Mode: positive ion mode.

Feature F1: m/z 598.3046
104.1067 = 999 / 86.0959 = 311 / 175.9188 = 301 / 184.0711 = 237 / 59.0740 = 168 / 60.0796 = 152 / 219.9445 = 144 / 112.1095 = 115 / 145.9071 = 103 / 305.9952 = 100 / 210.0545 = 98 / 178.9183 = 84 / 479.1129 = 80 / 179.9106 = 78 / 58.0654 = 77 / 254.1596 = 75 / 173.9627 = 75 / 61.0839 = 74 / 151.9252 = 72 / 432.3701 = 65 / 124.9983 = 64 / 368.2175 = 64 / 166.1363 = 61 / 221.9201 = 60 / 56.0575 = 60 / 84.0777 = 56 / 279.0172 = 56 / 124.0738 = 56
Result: Low-mass fragments fit 104.1067 C5H14NO+, 86.0959 C5H12N+, 60.0796 C3H10N+, 58.0654 C3H8N+. Eluted at 0.9 min.

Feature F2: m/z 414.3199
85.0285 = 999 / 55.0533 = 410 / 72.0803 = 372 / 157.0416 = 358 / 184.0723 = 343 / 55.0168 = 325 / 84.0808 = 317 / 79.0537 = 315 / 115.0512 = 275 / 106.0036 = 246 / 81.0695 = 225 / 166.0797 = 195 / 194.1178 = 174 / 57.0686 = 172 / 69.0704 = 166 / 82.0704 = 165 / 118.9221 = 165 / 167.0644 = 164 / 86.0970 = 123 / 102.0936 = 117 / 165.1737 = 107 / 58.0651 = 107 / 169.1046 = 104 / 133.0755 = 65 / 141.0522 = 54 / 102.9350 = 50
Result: Low-mass fragments fit 85.0285 C4H5O2+, 84.0808 C5H10N+, 81.0695 C6H9+, 79.0537 C6H7+, 72.0803 C4H10N+, 69.0704 C5H9+, 55.0533 C4H7+, 55.0168 C3H3O+. Tentative formulas, best first: C23H44NO5+ 0.18. Eluted at 0.9 min.

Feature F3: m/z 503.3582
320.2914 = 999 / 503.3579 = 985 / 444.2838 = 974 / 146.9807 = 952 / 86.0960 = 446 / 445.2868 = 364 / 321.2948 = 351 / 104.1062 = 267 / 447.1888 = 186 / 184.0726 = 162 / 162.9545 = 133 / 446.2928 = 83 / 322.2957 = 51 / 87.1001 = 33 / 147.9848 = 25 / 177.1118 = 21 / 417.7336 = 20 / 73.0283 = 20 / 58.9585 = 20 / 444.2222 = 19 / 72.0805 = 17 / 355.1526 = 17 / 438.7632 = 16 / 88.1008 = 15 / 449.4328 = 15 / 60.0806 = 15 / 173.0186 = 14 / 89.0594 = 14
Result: Neutral losses: C3H9N to 444.2838. Ion formula probably C24H53N2NaO5P+. Another ion of the same compound would help confirm this. (p = 0.75). Eluted at 1.0 min.

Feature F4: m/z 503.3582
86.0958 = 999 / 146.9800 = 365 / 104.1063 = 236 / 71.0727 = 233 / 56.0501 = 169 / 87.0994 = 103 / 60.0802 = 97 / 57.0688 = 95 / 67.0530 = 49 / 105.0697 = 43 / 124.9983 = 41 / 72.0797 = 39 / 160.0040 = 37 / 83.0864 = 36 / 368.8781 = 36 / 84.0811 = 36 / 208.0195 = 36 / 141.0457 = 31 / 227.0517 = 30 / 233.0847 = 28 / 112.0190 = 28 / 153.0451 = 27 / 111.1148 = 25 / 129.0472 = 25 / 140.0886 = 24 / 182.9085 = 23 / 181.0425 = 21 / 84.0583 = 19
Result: Ion formula probably C24H53N2NaO5P+. Another ion of the same compound would help confirm this. (p = 0.74). Eluted at 1.0 min.

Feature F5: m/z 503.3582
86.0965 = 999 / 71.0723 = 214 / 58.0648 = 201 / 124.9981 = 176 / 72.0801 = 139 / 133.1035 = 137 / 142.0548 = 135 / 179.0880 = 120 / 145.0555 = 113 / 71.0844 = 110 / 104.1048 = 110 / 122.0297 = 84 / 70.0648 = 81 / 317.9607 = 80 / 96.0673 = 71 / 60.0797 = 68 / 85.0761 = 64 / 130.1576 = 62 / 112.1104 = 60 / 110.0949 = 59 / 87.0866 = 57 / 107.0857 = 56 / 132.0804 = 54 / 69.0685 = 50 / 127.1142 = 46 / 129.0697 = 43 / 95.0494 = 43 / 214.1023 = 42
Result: Low-mass fragments fit 130.1576 C8H20N+, 86.0965 C5H12N+, 85.0761 C4H9N2+, 72.0801 C4H10N+, 71.0844 C5H11+, 70.0648 C4H8N+, 60.0797 C3H10N+, 58.0648 C3H8N+. Eluted at 1.0 min.

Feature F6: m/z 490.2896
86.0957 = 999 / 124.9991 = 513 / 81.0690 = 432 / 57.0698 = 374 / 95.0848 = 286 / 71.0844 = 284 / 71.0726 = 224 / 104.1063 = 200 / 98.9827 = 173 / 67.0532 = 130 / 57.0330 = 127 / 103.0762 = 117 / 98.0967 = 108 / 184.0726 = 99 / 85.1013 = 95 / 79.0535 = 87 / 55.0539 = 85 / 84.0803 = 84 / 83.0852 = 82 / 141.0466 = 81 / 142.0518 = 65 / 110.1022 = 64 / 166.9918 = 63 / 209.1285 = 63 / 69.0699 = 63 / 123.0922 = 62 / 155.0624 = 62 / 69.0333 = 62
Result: Probably LPC 14:0, C22H46NO7P, as [M+Na]+. This scan alone may not settle the call. (p = 0.81). Eluted at 1.1 min.

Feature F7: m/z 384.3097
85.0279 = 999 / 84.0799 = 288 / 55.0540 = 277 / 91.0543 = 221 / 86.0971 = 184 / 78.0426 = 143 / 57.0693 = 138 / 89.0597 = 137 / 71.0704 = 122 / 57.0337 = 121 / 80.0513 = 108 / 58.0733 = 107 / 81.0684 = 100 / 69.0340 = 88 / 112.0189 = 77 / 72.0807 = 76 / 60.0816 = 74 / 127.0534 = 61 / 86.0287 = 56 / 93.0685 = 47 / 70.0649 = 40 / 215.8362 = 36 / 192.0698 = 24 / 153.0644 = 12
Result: Ion formula probably C22H42NO4+. (p = 0.81). Eluted at 1.1 min.

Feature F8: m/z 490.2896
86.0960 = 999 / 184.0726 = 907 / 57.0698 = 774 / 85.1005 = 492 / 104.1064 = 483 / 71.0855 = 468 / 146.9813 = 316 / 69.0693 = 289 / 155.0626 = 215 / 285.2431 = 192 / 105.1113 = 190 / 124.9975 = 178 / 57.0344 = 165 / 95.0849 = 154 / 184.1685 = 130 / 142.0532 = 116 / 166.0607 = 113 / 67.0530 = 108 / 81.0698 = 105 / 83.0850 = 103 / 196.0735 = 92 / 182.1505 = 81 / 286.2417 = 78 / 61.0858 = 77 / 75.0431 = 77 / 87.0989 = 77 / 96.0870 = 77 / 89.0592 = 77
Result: Ion formula probably C22H46NNaO7P+. (p = 0.90). Eluted at 1.1 min.

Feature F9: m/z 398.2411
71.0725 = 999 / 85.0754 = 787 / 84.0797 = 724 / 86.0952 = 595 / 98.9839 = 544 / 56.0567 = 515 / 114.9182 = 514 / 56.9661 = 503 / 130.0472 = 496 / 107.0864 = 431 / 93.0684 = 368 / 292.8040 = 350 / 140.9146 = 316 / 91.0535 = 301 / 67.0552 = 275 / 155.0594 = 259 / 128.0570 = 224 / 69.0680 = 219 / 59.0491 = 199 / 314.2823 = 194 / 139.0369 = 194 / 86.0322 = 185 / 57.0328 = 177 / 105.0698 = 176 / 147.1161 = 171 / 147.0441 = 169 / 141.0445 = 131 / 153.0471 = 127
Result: Tentatively CC(C)(C)C(=O)Nc1cc(NC(=O)C(C)(C)C)cc(NC(=O)C(C)(C)C)c1 (C21H33N3O3, [M+Na]+). Another ion of the same compound would help confirm this. (p = 0.52). Eluted at 1.1 min.

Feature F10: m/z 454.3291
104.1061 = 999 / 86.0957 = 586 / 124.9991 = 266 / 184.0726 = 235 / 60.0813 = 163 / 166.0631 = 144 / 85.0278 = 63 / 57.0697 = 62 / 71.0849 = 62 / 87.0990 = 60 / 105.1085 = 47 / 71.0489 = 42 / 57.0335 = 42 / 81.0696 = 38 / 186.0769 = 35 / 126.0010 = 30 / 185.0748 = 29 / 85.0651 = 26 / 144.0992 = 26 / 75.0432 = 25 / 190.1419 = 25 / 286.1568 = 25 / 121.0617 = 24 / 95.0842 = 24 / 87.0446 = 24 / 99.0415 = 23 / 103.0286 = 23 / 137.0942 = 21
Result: Probably LPC O-14:0, C22H48NO6P, as [M+H]+. (p = 0.77). Eluted at 1.4 min.

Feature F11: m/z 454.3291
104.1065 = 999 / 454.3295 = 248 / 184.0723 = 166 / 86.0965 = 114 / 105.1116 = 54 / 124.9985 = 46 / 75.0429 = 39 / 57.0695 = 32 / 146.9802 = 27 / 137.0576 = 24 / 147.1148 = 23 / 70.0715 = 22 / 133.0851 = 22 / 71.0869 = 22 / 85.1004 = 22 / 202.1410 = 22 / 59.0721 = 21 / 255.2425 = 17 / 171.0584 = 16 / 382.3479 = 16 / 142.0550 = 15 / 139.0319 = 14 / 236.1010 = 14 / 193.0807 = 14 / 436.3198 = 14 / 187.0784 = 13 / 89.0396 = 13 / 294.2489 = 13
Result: Probably LPC O-14:0, C22H48NO6P, as [M+H]+. (p = 0.77). Eluted at 1.4 min.

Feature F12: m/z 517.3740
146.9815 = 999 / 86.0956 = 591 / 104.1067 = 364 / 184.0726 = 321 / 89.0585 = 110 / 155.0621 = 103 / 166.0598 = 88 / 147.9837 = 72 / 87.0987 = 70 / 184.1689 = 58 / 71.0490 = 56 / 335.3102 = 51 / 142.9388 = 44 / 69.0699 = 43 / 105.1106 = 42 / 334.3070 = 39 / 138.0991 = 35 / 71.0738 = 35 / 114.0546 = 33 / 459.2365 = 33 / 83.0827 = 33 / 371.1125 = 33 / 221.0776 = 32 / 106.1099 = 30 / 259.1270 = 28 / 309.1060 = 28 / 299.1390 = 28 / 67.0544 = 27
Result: Low-mass fragments fit 104.1067 C5H14NO+, 89.0585 C4H9O2+, 86.0956 C5H12N+, 71.0490 C4H7O+. Eluted at 1.4 min.

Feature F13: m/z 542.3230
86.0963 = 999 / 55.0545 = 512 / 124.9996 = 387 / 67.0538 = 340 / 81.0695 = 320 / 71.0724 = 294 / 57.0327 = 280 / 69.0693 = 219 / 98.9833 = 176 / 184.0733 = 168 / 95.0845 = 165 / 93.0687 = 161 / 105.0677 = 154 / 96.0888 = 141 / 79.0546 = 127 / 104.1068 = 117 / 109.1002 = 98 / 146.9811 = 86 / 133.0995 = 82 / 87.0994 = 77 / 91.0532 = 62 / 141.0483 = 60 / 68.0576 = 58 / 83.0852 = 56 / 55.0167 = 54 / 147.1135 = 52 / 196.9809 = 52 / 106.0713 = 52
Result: Probably LPC 18:2, C26H50NO7P, as [M+Na]+. This scan alone may not settle the call. (p = 0.78). Eluted at 1.6 min.

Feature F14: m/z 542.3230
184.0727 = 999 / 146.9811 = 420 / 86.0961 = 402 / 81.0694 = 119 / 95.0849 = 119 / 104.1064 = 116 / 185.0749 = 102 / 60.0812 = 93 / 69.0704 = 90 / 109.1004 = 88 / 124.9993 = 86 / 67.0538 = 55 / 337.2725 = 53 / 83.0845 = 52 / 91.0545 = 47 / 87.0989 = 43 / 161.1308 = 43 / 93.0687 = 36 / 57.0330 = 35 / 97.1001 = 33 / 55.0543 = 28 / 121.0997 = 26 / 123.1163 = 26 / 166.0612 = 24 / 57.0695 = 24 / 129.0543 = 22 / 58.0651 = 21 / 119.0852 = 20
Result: Ion formula probably C26H50NNaO7P+. (p = 0.84). Eluted at 1.6 min.

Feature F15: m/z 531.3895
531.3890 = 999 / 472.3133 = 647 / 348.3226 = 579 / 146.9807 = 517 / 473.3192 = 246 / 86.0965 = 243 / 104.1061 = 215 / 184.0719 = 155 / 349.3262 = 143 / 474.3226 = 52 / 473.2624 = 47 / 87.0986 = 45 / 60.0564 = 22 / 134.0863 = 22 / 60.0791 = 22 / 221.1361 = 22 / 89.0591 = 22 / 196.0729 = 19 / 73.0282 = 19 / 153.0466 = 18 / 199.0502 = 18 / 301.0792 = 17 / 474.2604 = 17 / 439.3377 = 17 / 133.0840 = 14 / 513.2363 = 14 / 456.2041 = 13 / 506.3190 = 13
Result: Neutral losses: C3H9N to 472.3133. C26H57N2NaO5P+; most likely C26H57N2O5P as [M+Na]+. No structure assigned. (p = 0.79). Eluted at 1.7 min.

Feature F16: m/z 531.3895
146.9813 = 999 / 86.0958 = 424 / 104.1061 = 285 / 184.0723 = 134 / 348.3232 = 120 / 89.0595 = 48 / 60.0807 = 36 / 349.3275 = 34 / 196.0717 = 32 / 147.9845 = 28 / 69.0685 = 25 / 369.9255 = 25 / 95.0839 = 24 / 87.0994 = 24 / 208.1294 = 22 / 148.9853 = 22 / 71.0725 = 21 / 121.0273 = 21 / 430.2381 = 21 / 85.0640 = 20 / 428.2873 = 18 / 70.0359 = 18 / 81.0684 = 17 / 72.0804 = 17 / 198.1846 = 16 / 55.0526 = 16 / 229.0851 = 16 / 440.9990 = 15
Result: C26H57N2NaO5P+; most likely C26H57N2O5P as [M+Na]+. No structure assigned. (p = 0.75). Eluted at 1.7 min.

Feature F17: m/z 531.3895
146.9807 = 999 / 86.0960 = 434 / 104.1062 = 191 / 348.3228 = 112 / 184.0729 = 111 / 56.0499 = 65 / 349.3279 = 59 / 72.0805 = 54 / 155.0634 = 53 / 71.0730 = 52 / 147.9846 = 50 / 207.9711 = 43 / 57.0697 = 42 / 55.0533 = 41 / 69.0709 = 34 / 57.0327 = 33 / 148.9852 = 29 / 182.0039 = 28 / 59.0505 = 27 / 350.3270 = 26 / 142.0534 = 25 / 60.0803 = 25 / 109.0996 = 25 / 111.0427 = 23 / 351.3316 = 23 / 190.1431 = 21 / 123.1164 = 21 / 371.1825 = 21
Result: Low-mass fragments fit 104.1062 C5H14NO+, 86.0960 C5H12N+, 72.0805 C4H10N+, 56.0499 C3H6N+. Eluted at 1.7 min.

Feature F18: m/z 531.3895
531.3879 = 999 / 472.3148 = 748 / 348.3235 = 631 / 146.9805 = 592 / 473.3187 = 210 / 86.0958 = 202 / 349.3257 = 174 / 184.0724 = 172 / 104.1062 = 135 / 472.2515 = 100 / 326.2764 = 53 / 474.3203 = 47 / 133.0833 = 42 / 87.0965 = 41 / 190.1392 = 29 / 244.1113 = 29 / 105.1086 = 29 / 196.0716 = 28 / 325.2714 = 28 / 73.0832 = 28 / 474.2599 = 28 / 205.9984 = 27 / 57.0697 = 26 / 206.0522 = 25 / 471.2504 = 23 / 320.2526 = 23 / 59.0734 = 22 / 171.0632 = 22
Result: Neutral losses: C3H9N to 472.3148. Fragment formulas: 472.3148 C23H48NNaO5P+, 146.9805 C2H5NaO4P+, 104.1062 C5H14NO+, 86.0958 C5H12N+. C26H57N2NaO5P+; most likely C26H57N2O5P as [M+Na]+. No structure assigned. (p = 0.78). Eluted at 1.8 min.

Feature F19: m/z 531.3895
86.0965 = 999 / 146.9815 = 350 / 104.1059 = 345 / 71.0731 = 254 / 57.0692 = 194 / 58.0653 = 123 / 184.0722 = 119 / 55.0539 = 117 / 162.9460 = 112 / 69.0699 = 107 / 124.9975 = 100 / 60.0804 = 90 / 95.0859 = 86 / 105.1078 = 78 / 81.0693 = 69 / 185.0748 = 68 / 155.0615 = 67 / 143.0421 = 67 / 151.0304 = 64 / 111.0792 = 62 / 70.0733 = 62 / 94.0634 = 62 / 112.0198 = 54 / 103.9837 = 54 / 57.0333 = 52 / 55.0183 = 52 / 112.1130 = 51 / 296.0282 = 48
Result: C26H57N2NaO5P+; most likely C26H57N2O5P as [M+Na]+. No structure assigned. This scan alone may not settle the call. (p = 0.76). Eluted at 1.8 min.

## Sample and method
Source: Tunicata
Acquired on: 6545 Q-TOF LC/MS
Preparation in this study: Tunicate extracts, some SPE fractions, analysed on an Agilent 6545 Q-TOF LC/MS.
Method: Agilent 6545 Q-TOF LC/MS
Material: tunicate
Title: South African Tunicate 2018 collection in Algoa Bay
